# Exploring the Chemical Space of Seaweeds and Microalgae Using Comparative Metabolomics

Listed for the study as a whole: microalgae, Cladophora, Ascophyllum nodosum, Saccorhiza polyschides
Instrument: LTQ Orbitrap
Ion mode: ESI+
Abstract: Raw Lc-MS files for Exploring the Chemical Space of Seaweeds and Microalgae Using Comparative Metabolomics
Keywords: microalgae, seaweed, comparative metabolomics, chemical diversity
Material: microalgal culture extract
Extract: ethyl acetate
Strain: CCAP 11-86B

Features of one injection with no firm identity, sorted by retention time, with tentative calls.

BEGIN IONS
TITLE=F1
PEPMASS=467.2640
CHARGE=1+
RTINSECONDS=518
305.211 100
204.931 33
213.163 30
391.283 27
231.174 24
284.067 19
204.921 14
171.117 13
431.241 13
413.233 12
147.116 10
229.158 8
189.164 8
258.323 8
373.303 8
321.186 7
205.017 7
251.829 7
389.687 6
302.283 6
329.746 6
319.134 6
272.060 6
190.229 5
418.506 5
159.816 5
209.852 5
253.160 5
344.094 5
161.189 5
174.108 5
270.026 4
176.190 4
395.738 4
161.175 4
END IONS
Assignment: Likely formula C25H38O8 ([M+H]+, ion C25H39O8+). Estimated probability 0.76.
Assigned peaks: m/z 413.233 C25H33O5+; m/z 305.211 C19H29O3+; m/z 231.174 C16H23O+; m/z 229.158 C16H21O+; m/z 213.163 C16H21+; m/z 189.164 C14H21+; m/z 171.117 C13H15+; m/z 147.116 C11H15+

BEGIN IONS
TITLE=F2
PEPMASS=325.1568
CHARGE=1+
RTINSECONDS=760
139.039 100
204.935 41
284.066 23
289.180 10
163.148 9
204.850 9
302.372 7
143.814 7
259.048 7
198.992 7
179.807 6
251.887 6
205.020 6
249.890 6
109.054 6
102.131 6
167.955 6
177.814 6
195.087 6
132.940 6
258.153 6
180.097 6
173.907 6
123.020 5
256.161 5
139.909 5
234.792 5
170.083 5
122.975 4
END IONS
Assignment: Mass differences fit HCl to 289.180. Fragments with one fitting formula: 163.148 C12H19+, 139.039 C7H7O3+.

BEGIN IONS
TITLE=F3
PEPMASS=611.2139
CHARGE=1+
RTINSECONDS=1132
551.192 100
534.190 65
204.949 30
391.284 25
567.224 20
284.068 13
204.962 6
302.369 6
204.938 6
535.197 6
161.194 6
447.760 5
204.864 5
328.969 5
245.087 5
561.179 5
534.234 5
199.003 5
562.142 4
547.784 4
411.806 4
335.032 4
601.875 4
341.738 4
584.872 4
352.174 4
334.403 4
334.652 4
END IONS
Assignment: Mass differences fit CO2 to 567.224, C2H4O2 to 551.192.

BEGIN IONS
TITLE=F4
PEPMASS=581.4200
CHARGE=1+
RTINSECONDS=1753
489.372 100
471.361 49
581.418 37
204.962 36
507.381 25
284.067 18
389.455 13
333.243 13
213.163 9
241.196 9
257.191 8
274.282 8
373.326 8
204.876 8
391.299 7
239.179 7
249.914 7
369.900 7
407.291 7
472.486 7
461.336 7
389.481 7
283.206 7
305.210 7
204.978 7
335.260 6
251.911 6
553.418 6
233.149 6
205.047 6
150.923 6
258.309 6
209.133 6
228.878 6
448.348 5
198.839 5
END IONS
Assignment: Tentative composition C37H57O5+. Estimated probability 0.57.
Assigned peaks: m/z 581.418 C37H57O5+ precursor; m/z 489.372 C34H49O2+; m/z 471.361 C34H47O+; m/z 391.299 C28H39O+; m/z 333.243 C21H33O3+; m/z 305.210 C19H29O3+; m/z 283.206 C20H27O+; m/z 241.196 C18H25+; m/z 239.179 C18H23+; m/z 213.163 C16H21+; m/z 209.133 C16H17+

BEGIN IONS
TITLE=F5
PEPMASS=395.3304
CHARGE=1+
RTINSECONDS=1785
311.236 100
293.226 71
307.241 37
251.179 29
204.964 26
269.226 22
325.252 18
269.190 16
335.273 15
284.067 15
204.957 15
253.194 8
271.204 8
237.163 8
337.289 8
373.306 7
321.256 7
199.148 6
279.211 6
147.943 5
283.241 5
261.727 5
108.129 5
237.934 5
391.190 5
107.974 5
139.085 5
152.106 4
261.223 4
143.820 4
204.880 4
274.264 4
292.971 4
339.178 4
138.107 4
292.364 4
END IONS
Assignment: Ranked ion formulas (unconfirmed): C28H43O+, score 0.79. Under C28H43O+: fragments: 337.289 C25H37+, 335.273 C25H35+, 325.252 C23H33O+, 311.236 C22H31O+, 307.241 C23H31+, 293.226 C22H29+, 283.241 C21H31+, 279.211 C21H27+, 269.226 C20H29+, 269.190 C19H25O+, 251.179 C19H23+, 237.163 C18H21+, 199.148 C15H19+.

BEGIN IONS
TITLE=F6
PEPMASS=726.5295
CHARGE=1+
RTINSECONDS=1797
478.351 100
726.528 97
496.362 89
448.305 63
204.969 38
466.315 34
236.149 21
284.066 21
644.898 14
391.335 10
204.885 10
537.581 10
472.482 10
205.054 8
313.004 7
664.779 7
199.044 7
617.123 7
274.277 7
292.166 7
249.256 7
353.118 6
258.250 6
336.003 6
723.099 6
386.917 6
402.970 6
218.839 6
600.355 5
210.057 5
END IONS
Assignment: Likely formula C44H71NO7 ([M+H]+, ion C44H72NO7+). Estimated probability 0.92.
Assigned peaks: m/z 726.528 C44H72NO7+ precursor; m/z 496.362 C28H50NO6+; m/z 478.351 C28H48NO5+; m/z 466.315 C26H44NO6+; m/z 448.305 C26H42NO5+; m/z 236.149 C10H22NO5+

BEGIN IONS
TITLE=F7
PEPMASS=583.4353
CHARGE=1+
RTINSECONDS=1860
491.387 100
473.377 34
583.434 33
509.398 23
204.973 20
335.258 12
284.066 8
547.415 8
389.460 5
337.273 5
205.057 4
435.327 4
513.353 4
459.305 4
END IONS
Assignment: Ranked ion formulas (unconfirmed): C37H59O5+, score 0.62. Under C37H59O5+: main product ions: 547.415 C37H55O3+, 509.398 C34H53O3+, 491.387 C34H51O2+, 473.377 C34H49O+, 435.327 C30H43O2+, 337.273 C21H37O3+, 335.258 C21H35O3+.
